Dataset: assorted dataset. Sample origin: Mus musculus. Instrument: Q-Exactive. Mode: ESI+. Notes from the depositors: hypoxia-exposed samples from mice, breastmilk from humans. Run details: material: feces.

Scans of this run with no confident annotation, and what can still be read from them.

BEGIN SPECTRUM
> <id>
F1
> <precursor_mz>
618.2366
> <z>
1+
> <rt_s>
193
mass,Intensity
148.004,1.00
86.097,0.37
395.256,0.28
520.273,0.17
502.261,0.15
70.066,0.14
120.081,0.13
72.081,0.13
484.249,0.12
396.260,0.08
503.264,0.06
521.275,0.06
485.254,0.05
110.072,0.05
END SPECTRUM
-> [M+Na]+ of C26H45NO10S2; a weak lead is 3-Sulfocholyltaurine, CC(CCC(=O)NCCS(=O)(=O)O)C1CCC2C3C(O)CC4CC(OS(=O)(=O)O)CCC4(C)C3CC(O)C12C or something close to it. Likely class: Steroids and steroid derivatives.
Ranked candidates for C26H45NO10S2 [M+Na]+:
CC(CCC(=O)NCCS(=O)(=O)O)C1CCC2C3C(OS(=O)(=O)O)CC4CC(O)CCC4(C)C3CC(O)C12C: 10%
3-Sulfocholyltaurine, CC(CCC(=O)NCCS(=O)(=O)O)C1CCC2C3C(O)CC4CC(OS(=O)(=O)O)CCC4(C)C3CC(O)C12C: 9%
CC(CCC(=O)NCCS(=O)(=O)O)C1CCC2C3C(OS(=O)(=O)O)C(O)C4CC(O)CCC4(C)C3CCC12C: 6%
none of these: 75%
Assigned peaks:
m/z 70.066 C4H8N+
m/z 72.081 C4H10N+
m/z 86.097 C5H12N+
m/z 120.081 C8H10N+
m/z 148.004 C2H7NNaO3S+
m/z 502.261 C25H42O8S+•
m/z 520.273 C26H43NNaO6S+

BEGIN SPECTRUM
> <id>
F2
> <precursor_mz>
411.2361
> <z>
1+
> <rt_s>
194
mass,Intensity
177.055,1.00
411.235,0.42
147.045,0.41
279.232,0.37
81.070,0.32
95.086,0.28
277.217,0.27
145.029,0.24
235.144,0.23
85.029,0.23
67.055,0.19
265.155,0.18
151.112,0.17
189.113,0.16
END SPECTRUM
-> Tentative composition C22H35O7+. A better scan would help confirm this.
Ranked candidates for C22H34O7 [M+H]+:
Forskolin, C=CC1(C)CC(=O)C2(O)C(C)(O1)C(OC(C)=O)C(O)C1C(C)(C)CCC(O)C12C: 15%
none of these: 85%
Assigned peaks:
m/z 67.055 C5H7+
m/z 81.070 C6H9+
m/z 85.029 C4H5O2+
m/z 95.086 C7H11+
m/z 145.029 C9H5O2+
m/z 147.045 C9H7O2+
m/z 151.112 C10H15O+
m/z 177.055 C10H9O3+
m/z 189.113 C9H17O4+
m/z 277.217 C18H29O2+
m/z 279.232 C18H31O2+
m/z 411.235 precursor

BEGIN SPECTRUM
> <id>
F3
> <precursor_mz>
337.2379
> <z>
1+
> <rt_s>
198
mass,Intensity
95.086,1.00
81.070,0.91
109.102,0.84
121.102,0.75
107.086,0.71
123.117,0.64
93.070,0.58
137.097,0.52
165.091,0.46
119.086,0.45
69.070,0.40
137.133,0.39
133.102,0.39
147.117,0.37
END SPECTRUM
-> Fragments with one fitting formula: 147.117 C11H15+, 137.133 C10H17+, 137.097 C9H13O+, 133.102 C10H13+, 123.117 C9H15+, 121.102 C9H13+, 119.086 C9H11+, 109.102 C8H13+, 107.086 C8H11+, 95.086 C7H11+, 93.070 C7H9+, 81.070 C6H9+, 69.070 C5H9+. No formula scored well. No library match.

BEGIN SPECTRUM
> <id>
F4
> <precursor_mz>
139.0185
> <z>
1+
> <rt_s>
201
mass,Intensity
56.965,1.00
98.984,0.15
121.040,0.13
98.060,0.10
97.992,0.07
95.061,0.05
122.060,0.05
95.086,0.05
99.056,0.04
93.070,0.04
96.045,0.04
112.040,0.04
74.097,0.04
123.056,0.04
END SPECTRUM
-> Likely inorganic or metal-containing ion. A better scan would help confirm this.

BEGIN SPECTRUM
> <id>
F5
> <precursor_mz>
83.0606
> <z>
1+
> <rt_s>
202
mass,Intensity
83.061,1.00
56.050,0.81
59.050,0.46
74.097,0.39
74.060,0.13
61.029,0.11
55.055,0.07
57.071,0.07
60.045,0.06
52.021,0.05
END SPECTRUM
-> Tentatively Fomepizole, Cc1cn[nH]c1 (C4H6N2, [M+H]+).

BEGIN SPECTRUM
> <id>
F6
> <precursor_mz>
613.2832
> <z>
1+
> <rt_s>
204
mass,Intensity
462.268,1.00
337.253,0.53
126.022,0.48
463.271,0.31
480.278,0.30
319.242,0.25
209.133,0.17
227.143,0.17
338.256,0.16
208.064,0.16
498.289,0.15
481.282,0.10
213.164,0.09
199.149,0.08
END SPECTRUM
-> The ion is C26H49N2O10S2+. Likely class: Steroids and steroid derivatives.
Assigned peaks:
m/z 126.022 C2H8NO3S+
m/z 199.149 C15H19+
m/z 208.064 C7H14NO4S+
m/z 213.164 C16H21+
m/z 227.143 C16H19O+

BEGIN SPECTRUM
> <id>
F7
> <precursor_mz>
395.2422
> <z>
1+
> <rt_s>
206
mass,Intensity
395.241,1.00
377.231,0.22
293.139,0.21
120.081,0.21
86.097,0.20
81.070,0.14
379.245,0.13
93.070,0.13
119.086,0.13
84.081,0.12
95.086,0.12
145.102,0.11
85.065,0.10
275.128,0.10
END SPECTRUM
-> Fragments with one fitting formula: 145.102 C11H13+, 120.081 C8H10N+, 119.086 C9H11+, 95.086 C7H11+, 93.070 C7H9+, 86.097 C5H12N+, 85.065 C5H9O+, 84.081 C5H10N+, 81.070 C6H9+. Candidate ion formulas, none certain: C21H32N4NaO2+, score 0.17. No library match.

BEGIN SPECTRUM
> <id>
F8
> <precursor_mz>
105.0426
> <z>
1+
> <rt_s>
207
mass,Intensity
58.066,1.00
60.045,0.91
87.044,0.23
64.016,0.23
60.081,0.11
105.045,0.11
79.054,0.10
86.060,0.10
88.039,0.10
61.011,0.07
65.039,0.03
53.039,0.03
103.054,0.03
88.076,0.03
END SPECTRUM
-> Tentative composition C4H6N2Na+. Another ion of the same compound would help confirm this. Some main peaks are unassigned, so the spectrum may be mixed.

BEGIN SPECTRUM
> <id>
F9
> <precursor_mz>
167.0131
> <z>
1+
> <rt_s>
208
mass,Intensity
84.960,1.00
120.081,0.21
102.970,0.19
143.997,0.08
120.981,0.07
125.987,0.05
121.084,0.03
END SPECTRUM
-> Likely calcium adduct ion: CaC5H7N2O2+.

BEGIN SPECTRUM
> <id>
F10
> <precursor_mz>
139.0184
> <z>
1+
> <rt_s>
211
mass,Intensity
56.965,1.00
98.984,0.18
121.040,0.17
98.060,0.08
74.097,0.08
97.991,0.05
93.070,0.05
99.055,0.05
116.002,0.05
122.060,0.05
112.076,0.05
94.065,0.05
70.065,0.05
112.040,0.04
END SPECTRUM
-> No formula scored well. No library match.

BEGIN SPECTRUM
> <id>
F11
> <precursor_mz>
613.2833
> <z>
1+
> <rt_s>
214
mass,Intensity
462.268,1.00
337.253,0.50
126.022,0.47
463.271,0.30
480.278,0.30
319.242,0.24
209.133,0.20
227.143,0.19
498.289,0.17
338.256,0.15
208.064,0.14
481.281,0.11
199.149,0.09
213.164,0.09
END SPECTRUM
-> The ion is C26H49N2O10S2+. Likely class: Steroids and steroid derivatives.
Assigned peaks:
m/z 126.022 C2H8NO3S+
m/z 199.149 C15H19+
m/z 208.064 C7H14NO4S+
m/z 213.164 C16H21+
m/z 227.143 C16H19O+

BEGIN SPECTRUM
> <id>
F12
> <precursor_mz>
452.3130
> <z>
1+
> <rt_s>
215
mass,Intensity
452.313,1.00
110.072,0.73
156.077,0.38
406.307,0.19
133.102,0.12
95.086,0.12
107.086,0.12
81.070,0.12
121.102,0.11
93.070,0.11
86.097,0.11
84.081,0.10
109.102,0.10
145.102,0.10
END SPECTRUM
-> C24H42N3O5+; most likely C24H41N3O5 as [M+H]+. No structure assigned. Likely class: Carboxylic acids and derivatives. A better scan would help confirm this.
Ranked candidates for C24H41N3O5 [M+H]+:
O=C(O)CCCCCCCCCCCCCCCCC(=O)NC(Cc1cnc[nH]1)C(=O)O (in silico): 10%
O=C(CCCCCCCC1OC1CCCCCCCCO)NC(Cc1cnc[nH]1)C(=O)O (in silico): 3%
none of these: 87%
Assigned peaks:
m/z 81.070 C6H9+
m/z 84.081 C5H10N+
m/z 86.097 C5H12N+
m/z 93.070 C7H9+
m/z 95.086 C7H11+
m/z 107.086 C8H11+
m/z 109.102 C8H13+
m/z 110.072 C5H8N3+
m/z 121.102 C9H13+
m/z 133.102 C10H13+
m/z 145.102 C11H13+
m/z 156.077 C6H10N3O2+
m/z 406.307 C23H40N3O3+
m/z 452.313 precursor

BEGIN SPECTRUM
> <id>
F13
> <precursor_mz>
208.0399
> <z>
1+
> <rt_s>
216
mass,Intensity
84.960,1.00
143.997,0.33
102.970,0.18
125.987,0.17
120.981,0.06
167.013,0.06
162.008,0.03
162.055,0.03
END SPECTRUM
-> Likely calcium adduct ion: CaC7H10N3O2+.

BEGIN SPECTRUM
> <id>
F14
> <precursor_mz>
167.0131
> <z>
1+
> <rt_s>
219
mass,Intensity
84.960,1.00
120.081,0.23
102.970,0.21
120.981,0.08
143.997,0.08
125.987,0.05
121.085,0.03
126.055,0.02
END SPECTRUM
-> Likely calcium adduct ion: CaC5H7N2O2+.

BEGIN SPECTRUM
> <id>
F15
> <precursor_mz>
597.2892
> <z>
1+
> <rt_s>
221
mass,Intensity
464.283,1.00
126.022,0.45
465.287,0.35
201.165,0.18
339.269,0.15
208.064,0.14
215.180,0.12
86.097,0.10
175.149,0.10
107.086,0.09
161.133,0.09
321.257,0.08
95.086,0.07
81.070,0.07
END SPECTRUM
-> The ion is C26H49N2O9S2+.

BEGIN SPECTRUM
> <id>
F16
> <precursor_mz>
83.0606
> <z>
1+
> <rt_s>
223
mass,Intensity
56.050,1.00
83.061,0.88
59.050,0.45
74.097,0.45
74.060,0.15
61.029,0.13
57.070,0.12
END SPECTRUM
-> Tentatively Fomepizole, Cc1cn[nH]c1 (C4H6N2, [M+H]+).

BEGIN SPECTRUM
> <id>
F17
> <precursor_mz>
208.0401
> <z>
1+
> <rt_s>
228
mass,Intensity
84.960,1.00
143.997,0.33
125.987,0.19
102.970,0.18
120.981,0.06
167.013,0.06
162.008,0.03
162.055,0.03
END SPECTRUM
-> Likely calcium adduct ion: CaC7H10N3O2+.

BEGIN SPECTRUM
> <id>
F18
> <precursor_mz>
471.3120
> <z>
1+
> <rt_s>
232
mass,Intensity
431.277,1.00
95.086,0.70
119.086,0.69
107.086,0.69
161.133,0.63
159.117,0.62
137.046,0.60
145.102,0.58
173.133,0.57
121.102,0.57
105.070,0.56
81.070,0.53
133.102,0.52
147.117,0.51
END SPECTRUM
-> Fragments with one fitting formula: 173.133 C13H17+, 161.133 C12H17+, 159.117 C12H15+, 147.117 C11H15+, 145.102 C11H13+, 137.046 C5H5N4O+, 133.102 C10H13+, 121.102 C9H13+, 119.086 C9H11+, 107.086 C8H11+, 105.070 C8H9+, 95.086 C7H11+, 81.070 C6H9+. No formula scored well. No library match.

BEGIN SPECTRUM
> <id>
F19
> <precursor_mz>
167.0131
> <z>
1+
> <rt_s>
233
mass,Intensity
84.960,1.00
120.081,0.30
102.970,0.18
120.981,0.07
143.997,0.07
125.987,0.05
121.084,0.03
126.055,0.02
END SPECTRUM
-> Likely calcium adduct ion: CaC5H7N2O2+.

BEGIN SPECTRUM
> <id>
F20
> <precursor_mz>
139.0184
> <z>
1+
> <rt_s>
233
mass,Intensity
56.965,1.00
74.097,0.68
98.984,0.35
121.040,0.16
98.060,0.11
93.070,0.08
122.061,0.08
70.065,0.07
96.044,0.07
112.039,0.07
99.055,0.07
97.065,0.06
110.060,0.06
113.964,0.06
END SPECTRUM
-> Likely inorganic or metal-containing ion. A better scan would help confirm this.

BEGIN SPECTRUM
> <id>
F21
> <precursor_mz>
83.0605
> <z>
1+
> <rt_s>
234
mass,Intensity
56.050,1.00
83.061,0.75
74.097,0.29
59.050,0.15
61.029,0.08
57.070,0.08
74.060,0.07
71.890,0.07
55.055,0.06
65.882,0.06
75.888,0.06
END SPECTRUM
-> Tentatively Fomepizole, Cc1cn[nH]c1 (C4H6N2, [M+H]+). Likely class: Azoles.
Ranked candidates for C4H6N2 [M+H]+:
Fomepizole, Cc1cn[nH]c1: 62%
4-methylimidazole, Cc1cnc[nH]1: 6%
none of these: 32%
Assigned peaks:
m/z 56.050 C3H6N+
m/z 83.061 precursor

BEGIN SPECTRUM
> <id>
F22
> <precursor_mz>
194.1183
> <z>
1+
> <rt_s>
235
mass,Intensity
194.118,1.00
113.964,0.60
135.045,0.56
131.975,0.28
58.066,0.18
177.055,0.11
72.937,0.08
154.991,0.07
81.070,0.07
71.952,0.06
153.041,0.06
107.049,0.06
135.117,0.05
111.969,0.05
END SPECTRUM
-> Tentative composition C11H16NO2+.

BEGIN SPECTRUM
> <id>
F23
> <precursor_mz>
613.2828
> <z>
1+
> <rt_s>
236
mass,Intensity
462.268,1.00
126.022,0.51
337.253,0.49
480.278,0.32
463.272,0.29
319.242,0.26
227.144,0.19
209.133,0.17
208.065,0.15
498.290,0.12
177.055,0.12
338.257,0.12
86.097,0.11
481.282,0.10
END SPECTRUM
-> The ion is C26H49N2O10S2+. Likely class: Steroids and steroid derivatives.
Assigned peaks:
m/z 86.097 C5H12N+
m/z 126.022 C2H8NO3S+
m/z 177.055 C10H9O3+
m/z 208.065 C7H14NO4S+
m/z 227.144 C16H19O+

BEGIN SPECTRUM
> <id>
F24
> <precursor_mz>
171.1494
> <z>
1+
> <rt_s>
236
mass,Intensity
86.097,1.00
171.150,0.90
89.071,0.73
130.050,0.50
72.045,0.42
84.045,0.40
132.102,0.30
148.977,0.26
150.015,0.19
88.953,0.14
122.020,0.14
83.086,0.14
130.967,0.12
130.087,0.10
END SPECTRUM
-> C9H19N2O+; most likely C9H18N2O as [M+H]+. No structure assigned. A better scan would help confirm this.
Assigned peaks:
m/z 72.045 C3H6NO+
m/z 83.086 C6H11+
m/z 84.045 C4H6NO+
m/z 86.097 C5H12N+
m/z 89.071 C3H9N2O+
m/z 171.150 precursor

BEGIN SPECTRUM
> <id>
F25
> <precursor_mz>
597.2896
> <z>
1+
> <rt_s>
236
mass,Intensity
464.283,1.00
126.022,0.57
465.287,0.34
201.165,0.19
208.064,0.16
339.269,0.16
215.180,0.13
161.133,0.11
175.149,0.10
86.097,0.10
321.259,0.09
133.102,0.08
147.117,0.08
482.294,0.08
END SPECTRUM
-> The ion is C26H49N2O9S2+. Likely class: Steroids and steroid derivatives.
Assigned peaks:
m/z 86.097 C5H12N+
m/z 126.022 C2H8NO3S+
m/z 133.102 C10H13+
m/z 147.117 C11H15+
m/z 161.133 C12H17+
m/z 175.149 C13H19+
m/z 201.165 C15H21+
m/z 208.064 C7H14NO4S+
m/z 215.180 C16H23+
m/z 339.269 C24H35O+

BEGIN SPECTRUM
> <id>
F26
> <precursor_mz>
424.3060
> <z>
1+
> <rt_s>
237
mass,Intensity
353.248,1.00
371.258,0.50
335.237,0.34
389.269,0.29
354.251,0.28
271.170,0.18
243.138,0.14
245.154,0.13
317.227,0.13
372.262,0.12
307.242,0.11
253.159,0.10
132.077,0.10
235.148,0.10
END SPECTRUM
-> Likely 3-alpha-7-beta-12-keto, CC(CCC(=O)O)C1CCC2C3C(O)CC4CC(O)CCC4(C)C3CC(=O)C12C or a close isomer (C24H38O5, [M+NH4]+). Likely class: Steroids and steroid derivatives.
Ranked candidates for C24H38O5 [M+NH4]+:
3-alpha-7-beta-12-keto, CC(CCC(=O)O)C1CCC2C3C(O)CC4CC(O)CCC4(C)C3CC(=O)C12C: 45%
CC(CCC(=O)O)C1CCC2C3C(=O)C(O)C4CC(O)CCC4(C)C3CCC12C: 5%
3alpha,12beta-Dihydroxy-11-oxo-5beta-cholan-24-oic Acid, CC(CCC(=O)O)C1CCC2C3CCC4CC(O)CCC4(C)C3C(=O)C(O)C12C: 4%
CC(CCC(=O)O)C1CCC2C3OC(=O)CC4CC(O)CCC4(C)C3CCC12C: 3%
CC(CCC(=O)O)C1CC(=O)C2C3CCC4CC(O)CCC4(C)C3CC(O)C12C: 3%
none of these: 40%
Assigned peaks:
m/z 307.242 C23H31+
m/z 335.237 C24H31O+
m/z 353.248 C24H33O2+
m/z 371.258 C24H35O3+
m/z 389.269 C24H37O4+

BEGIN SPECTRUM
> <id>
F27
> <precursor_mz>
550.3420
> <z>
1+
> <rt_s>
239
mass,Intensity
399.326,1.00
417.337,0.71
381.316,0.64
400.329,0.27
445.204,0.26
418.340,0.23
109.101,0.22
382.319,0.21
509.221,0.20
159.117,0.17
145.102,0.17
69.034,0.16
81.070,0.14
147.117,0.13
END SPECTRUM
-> C27H52NO8S+; most likely C27H48O8S as [M+NH4]+. No structure assigned.

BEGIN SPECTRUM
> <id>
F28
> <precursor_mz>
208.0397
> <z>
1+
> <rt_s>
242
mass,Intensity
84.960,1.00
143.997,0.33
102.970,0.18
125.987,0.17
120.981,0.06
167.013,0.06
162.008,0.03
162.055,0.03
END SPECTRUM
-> Likely calcium adduct ion: CaC7H10N3O2+.

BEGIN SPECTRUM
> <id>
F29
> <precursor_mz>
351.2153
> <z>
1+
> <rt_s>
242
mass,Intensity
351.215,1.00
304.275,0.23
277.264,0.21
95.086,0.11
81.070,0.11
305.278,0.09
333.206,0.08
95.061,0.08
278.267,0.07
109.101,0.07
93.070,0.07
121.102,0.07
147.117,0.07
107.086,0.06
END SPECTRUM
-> Neutral losses: H2O to 333.206. Fragments with one fitting formula: 147.117 C11H15+, 121.102 C9H13+, 109.101 C8H13+, 107.086 C8H11+, 95.086 C7H11+, 95.061 C5H7N2+, 93.070 C7H9+, 81.070 C6H9+. No formula scored well. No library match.
